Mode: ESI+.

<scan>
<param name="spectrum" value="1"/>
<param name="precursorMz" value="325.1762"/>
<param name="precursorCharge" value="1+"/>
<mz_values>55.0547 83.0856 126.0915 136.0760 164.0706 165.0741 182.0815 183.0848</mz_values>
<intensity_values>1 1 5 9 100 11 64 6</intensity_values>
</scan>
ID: Ion formula probably C16H25N2O5+. The call may need more than this one scan. (p = 0.63). tR 174 s.
Fragment ions: m/z 182.0815 C9H12NO3+; m/z 164.0706 C9H10NO2+; m/z 136.0760 C8H10NO+; m/z 126.0915 C7H12NO+

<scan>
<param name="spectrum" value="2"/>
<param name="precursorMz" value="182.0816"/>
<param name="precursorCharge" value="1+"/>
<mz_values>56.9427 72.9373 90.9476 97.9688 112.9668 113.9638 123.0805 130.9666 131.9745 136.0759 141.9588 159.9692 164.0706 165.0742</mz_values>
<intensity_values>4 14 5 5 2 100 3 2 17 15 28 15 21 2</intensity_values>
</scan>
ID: Ion formula probably C9H12NO3+. Some main peaks are unassigned, so the spectrum may be mixed. tR 175 s.

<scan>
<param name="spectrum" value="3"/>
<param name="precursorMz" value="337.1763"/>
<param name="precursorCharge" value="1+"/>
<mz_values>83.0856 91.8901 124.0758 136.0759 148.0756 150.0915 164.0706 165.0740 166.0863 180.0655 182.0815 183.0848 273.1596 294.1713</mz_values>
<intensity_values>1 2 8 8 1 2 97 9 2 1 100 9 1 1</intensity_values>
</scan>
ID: Ion C17H25N2O5+, likely [M+H]+ of C17H24N2O5; structure open. This scan alone may not settle the call. (p = 0.74). tR 177 s.
Fragment ions: m/z 182.0815 C9H12NO3+; m/z 164.0706 C9H10NO2+; m/z 136.0759 C8H10NO+; m/z 124.0758 C7H10NO+

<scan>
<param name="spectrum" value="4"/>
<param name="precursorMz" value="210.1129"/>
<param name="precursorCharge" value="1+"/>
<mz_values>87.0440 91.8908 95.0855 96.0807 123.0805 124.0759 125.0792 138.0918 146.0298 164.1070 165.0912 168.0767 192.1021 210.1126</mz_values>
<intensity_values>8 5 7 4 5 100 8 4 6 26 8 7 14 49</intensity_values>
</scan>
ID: Ion C11H16NO3+, likely [M+H]+ of C11H15NO3; structure open. (p = 0.76). tR 178 s.
Fragment ions: m/z 210.1126 C11H16NO3+ (precursor); m/z 192.1021 C11H14NO2+ loss of H2O; m/z 165.0912 C10H13O2+ loss of CH3NO; m/z 164.1070 C10H14NO+ loss of CH2O2; m/z 138.0918 C8H12NO+ loss of C3H4O2; m/z 124.0759 C7H10NO+ loss of C4H6O2; m/z 123.0805 C8H11O+ loss of C3H5NO2; m/z 96.0807 C6H10N+; m/z 95.0855 C7H11+; m/z 87.0440 C4H7O2+

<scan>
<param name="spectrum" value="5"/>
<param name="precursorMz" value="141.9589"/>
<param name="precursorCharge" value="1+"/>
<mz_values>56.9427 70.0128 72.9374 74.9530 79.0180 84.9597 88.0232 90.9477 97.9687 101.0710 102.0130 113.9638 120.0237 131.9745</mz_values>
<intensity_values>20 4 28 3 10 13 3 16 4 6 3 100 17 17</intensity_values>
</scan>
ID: Reads as inorganic or metal-containing ion. (p = 0.80). tR 179 s.

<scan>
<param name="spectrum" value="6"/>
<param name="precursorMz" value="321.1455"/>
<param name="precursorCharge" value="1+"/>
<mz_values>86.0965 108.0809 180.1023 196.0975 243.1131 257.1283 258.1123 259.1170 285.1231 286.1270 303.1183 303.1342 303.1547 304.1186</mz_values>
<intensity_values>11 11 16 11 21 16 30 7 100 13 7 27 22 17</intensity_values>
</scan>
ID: Ion C16H21N2O5+, likely [M+H]+ of C16H20N2O5; structure open. (p = 0.85). tR 179 s.
Fragment ions: m/z 304.1186 C16H18NO5+ loss of NH3; m/z 303.1342 C16H19N2O4+ loss of H2O; m/z 285.1231 C16H17N2O3+ loss of 2 H2O; m/z 258.1123 C15H16NO3+ loss of CH5NO2; m/z 257.1283 C15H17N2O2+ loss of CH2O2 + H2O; m/z 243.1131 C14H15N2O2+ loss of C2H6O3; m/z 196.0975 C10H14NO3+; m/z 180.1023 C10H14NO2+; m/z 108.0809 C7H10N+; m/z 86.0965 C5H12N+

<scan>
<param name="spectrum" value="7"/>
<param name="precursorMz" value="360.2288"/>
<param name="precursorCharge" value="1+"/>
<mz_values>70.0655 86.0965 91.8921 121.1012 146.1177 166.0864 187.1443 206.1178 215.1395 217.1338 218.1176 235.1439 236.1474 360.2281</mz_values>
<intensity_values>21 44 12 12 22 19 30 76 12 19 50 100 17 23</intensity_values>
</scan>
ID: Ion formula probably C20H30N3O3+. (p = 0.73). tR 181 s.
Fragment ions: m/z 360.2281 C20H30N3O3+ (precursor); m/z 235.1439 C13H19N2O2+; m/z 218.1176 C13H16NO2+; m/z 217.1338 C13H17N2O+; m/z 215.1395 C10H19N2O3+; m/z 206.1178 C12H16NO2+; m/z 187.1443 C9H19N2O2+; m/z 166.0864 C9H12NO2+; m/z 146.1177 C7H16NO2+; m/z 121.1012 C9H13+; m/z 86.0965 C5H12N+; m/z 70.0655 C4H8N+

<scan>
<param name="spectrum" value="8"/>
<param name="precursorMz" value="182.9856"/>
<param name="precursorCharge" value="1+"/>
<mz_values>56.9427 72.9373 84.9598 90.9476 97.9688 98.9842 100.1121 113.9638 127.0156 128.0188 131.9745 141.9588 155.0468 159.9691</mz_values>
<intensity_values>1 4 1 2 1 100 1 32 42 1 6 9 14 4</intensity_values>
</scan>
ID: Reads as inorganic or metal-containing ion. (p = 0.80). tR 182 s.

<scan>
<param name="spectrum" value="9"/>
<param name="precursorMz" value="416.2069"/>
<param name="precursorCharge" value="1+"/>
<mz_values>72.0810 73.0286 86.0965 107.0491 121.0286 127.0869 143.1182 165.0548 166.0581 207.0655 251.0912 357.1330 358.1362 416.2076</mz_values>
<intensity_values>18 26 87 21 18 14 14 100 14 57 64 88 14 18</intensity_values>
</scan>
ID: Ion formula probably C23H30NO6+. (p = 0.78). tR 182 s.
Fragment ions: m/z 416.2076 C23H30NO6+ (precursor); m/z 357.1330 C20H21O6+ loss of C3H9N; m/z 251.0912 C13H15O5+; m/z 207.0655 C11H11O4+; m/z 165.0548 C9H9O3+; m/z 121.0286 C7H5O2+; m/z 107.0491 C7H7O+; m/z 86.0965 C5H12N+; m/z 73.0286 C3H5O2+; m/z 72.0810 C4H10N+

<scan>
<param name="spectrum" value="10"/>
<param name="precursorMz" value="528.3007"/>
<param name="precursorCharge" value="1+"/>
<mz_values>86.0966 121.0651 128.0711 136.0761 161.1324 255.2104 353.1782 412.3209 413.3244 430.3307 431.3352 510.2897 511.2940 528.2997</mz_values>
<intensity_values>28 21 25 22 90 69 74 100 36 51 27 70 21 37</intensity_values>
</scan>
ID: Precursor loses H2O to 510.2897. Small ions: 161.1324 C12H17+, 136.0761 C8H10NO+, 128.0711 C6H10NO2+, 121.0651 C8H9O+, 86.0966 C5H12N+. tR 183 s.

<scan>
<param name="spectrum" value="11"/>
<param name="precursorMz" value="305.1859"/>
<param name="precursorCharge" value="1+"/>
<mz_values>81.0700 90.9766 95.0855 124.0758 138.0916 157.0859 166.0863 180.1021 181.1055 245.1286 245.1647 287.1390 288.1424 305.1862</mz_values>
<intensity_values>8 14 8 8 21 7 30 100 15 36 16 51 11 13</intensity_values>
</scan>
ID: Ion formula probably C17H25N2O3+. (p = 0.61). tR 185 s.
Fragment ions: m/z 305.1862 C17H25N2O3+ (precursor); m/z 245.1647 C15H21N2O+ loss of C2H4O2; m/z 245.1286 C14H17N2O2+ loss of C3H8O; m/z 180.1021 C10H14NO2+; m/z 166.0863 C9H12NO2+; m/z 157.0859 C8H13O3+; m/z 138.0916 C8H12NO+; m/z 124.0758 C7H10NO+; m/z 95.0855 C7H11+; m/z 81.0700 C6H9+

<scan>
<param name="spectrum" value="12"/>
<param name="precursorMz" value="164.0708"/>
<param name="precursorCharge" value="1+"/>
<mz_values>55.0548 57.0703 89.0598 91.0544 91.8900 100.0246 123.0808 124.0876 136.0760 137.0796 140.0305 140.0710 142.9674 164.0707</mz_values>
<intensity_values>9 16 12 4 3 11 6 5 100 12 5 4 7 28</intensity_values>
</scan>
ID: Composition C9H10NO2+; not identified further. This scan alone may not settle the call. (p = 0.98). tR 187 s.
Candidates for C9H11NO3 [M+H-H2O]+, with the chance of each: Tyrosine, NC(Cc1ccc(O)cc1)C(=O)O, p=13%; other, p=87%
Fragment ions: m/z 164.0707 C9H10NO2+ (precursor); m/z 136.0760 C8H10NO+ loss of CO; m/z 91.0544 C7H7+ loss of C2H3NO2; m/z 55.0548 C4H7+

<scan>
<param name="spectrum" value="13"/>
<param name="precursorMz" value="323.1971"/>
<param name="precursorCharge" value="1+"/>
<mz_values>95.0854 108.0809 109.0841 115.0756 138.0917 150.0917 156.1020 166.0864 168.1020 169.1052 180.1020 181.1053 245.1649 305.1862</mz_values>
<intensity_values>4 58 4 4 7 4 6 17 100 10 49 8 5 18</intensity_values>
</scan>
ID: Ion formula probably C17H27N2O4+. (p = 0.64). tR 188 s.
Fragment ions: m/z 305.1862 C17H25N2O3+ loss of H2O; m/z 245.1649 C15H21N2O+ loss of C2H6O3; m/z 180.1020 C10H14NO2+; m/z 168.1020 C9H14NO2+; m/z 166.0864 C9H12NO2+; m/z 156.1020 C8H14NO2+; m/z 150.0917 C9H12NO+; m/z 138.0917 C8H12NO+; m/z 115.0756 C6H11O2+; m/z 108.0809 C7H10N+; m/z 95.0854 C7H11+

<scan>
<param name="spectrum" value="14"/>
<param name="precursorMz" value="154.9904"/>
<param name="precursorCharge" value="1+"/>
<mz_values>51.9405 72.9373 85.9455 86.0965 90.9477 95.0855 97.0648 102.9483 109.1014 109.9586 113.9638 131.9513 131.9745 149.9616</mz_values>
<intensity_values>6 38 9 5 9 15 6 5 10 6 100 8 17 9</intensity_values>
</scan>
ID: Reads as inorganic or metal-containing ion. (p = 0.80). tR 189 s.

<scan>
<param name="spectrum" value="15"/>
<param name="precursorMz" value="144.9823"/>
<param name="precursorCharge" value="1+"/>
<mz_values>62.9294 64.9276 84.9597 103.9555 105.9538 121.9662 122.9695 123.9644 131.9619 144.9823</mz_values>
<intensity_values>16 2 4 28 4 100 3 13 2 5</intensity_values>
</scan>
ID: Reads as inorganic or metal-containing ion. (p = 0.80). tR 192 s.

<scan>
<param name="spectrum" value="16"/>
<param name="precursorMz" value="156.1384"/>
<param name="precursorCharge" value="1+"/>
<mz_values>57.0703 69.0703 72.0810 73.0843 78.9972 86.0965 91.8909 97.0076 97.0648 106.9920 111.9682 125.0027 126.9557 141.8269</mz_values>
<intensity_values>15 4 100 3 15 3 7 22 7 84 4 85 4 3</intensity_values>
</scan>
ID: Ion C9H18NO+, likely [M+H]+ of C9H17NO; structure open. Some main peaks are unassigned, so the spectrum may be mixed. tR 193 s.

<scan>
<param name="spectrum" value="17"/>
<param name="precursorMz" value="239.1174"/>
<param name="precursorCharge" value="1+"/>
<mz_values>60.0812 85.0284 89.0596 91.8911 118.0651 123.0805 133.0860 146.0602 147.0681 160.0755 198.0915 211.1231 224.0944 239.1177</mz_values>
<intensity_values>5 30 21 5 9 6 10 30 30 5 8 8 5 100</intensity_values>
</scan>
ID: Ion C15H15N2O+, likely [M+H]+ of C15H14N2O; structure open. This scan alone may not settle the call. (p = 0.85). tR 195 s.
Candidates for C15H14N2O [M+H]+, with the chance of each: 1-methyl-3-(pyridin-4-ylmethyl)-3H-indol-2-one, CN1C(=O)C(Cc2ccncc2)c2ccccc21, p=9%; 1-methyl-3-(pyridin-3-ylmethyl)-3H-indol-2-one, CN1C(=O)C(Cc2cccnc2)c2ccccc21, p=3%; other, p=88%
Fragment ions: m/z 239.1177 C15H15N2O+ (precursor); m/z 224.0944 C14H12N2O+•; m/z 211.1231 C14H15N2+ loss of CO; m/z 198.0915 C13H12NO+ loss of C2H3N; m/z 160.0755 C10H10NO+ loss of C5H5N; m/z 147.0681 C9H9NO+•; m/z 146.0602 C9H8NO+ loss of C6H7N; m/z 123.0805 C8H11O+; m/z 118.0651 C8H8N+

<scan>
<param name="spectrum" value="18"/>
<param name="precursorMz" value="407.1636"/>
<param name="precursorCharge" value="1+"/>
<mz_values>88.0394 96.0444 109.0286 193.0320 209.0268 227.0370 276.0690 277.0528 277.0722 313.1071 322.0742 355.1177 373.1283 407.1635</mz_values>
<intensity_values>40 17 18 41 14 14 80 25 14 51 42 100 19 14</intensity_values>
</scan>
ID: Ion C20H27N2O5S+, likely [M+H]+ of C20H26N2O5S; structure open. (p = 0.78). tR 197 s.
Fragment ions: m/z 407.1635 C20H27N2O5S+ (precursor); m/z 322.0742 C15H16NO5S+ loss of C5H11N; m/z 313.1071 C18H17O5+ loss of C2H10N2S; m/z 277.0528 C14H13O4S+; m/z 276.0690 C14H14NO3S+; m/z 227.0370 C10H11O4S+; m/z 209.0268 C10H9O3S+; m/z 193.0320 C10H9O2S+; m/z 109.0286 C6H5O2+; m/z 96.0444 C5H6NO+; m/z 88.0394 C3H6NO2+

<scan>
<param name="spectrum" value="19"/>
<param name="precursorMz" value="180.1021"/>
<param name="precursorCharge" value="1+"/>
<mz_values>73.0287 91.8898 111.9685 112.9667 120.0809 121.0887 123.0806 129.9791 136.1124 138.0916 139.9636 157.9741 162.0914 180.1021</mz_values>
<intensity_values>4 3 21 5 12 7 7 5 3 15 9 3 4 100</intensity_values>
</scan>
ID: Composition C10H14NO2+; not identified further. tR 199 s.

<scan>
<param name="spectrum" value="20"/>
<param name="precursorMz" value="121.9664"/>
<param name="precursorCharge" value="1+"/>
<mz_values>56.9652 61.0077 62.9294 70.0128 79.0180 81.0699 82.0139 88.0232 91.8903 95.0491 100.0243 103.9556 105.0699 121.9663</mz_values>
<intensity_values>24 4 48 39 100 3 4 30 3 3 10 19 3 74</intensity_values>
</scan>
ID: Precursor loses H2O to 103.9556. tR 201 s.

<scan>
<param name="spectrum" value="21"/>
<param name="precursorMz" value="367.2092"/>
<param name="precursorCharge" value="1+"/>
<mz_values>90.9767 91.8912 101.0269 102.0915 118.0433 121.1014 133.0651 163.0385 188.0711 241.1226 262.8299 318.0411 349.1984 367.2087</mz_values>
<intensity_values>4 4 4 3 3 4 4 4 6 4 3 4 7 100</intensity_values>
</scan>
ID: Ion formula probably C18H32NaO6+. This scan alone may not settle the call. tR 202 s.

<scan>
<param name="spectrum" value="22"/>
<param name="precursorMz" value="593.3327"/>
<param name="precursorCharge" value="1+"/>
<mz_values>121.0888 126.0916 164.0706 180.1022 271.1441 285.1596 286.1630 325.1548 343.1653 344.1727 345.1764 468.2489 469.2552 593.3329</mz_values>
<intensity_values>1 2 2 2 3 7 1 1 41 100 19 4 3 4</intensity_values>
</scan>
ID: Ion C33H45N4O6+, likely [M+H]+ of C33H44N4O6; structure open. Likely class: Tetrapyrroles and derivatives. (p = 0.74). tR 203 s.
Candidates for C33H44N4O6 [M+H]+, with the chance of each: CCC1=C(C)C(Cc2[nH]c(C=C3N=C(CC4NC(=O)C(C)C4CC)C(C)=C3CCC(=O)O)c(CCC(=O)O)c2C)NC1=O (in silico), p=16%; other, p=84%
Fragment ions: m/z 593.3329 C33H45N4O6+ (precursor); m/z 468.2489 C26H34N3O5+; m/z 344.1727 C19H24N2O4+•; m/z 343.1653 C19H23N2O4+; m/z 285.1596 C17H21N2O2+

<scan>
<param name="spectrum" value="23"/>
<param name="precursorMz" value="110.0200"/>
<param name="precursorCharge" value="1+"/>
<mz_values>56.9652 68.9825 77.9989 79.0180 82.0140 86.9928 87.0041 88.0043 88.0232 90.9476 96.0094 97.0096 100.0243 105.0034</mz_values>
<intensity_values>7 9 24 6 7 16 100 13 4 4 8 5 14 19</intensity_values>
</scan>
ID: Probably not a sample metabolite as such: magnesium adduct ion, MgC2H4N3O+. (p = 0.65). tR 203 s.

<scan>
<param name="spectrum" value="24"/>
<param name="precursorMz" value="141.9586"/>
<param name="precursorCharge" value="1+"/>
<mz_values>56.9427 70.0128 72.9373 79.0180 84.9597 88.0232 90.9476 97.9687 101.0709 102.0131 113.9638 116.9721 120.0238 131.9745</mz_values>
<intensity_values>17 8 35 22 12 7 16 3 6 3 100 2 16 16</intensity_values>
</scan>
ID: Reads as inorganic or metal-containing ion. (p = 0.80). tR 205 s.

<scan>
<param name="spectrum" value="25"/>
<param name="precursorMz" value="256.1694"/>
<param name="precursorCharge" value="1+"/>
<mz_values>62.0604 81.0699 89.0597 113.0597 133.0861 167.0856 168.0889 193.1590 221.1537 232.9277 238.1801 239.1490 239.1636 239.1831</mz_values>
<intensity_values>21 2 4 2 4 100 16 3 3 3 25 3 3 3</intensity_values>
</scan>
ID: Ion formula probably C17H22NO+. (p = 0.70). tR 206 s.
Fragment ions: m/z 167.0856 C13H11+ loss of C4H11NO; m/z 62.0604 C2H8NO+

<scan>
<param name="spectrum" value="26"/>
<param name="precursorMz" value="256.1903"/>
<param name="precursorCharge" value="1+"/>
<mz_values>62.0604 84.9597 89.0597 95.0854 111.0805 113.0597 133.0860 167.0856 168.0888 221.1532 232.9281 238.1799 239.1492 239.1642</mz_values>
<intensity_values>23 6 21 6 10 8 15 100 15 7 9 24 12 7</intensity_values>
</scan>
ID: Ion formula probably C14H26NO3+. Some main peaks are unassigned, so the spectrum may be mixed. tR 208 s.

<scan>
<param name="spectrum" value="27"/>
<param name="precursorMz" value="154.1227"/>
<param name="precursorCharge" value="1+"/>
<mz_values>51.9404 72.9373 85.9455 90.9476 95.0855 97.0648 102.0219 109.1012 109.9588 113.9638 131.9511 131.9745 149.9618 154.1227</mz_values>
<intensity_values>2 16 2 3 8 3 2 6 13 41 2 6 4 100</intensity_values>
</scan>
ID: Reads as inorganic or metal-containing ion. (p = 0.80). tR 209 s.

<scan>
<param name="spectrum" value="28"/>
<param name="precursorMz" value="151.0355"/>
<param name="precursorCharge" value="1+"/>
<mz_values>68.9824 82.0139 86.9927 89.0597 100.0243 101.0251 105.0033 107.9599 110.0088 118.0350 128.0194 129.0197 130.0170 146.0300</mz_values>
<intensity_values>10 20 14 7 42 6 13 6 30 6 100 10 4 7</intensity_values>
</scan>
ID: Probably not a sample metabolite as such: magnesium adduct ion, MgC5H7N2O2+. (p = 0.79). tR 213 s.

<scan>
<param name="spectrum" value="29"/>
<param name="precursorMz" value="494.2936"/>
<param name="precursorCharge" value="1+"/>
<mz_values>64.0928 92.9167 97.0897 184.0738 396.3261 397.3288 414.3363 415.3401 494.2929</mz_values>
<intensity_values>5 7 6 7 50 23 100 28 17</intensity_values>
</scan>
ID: Ion C27H44NO5S+, likely [M+H]+ of C27H43NO5S; structure open. (p = 0.81). tR 213 s.
Fragment ions: m/z 494.2929 C27H44NO5S+ (precursor); m/z 414.3363 C27H44NO2+ loss of SO3; m/z 396.3261 C27H42NO+ loss of H2O4S

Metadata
Source: Homo sapiens
Instrument: Q Exactive
Preparation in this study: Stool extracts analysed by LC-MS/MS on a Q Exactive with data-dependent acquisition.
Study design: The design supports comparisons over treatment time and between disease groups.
Material: feces
Time: week 14
Clinical group: ulcerative colitis
Dataset: Untargeted Metabolomics Samples UCSD
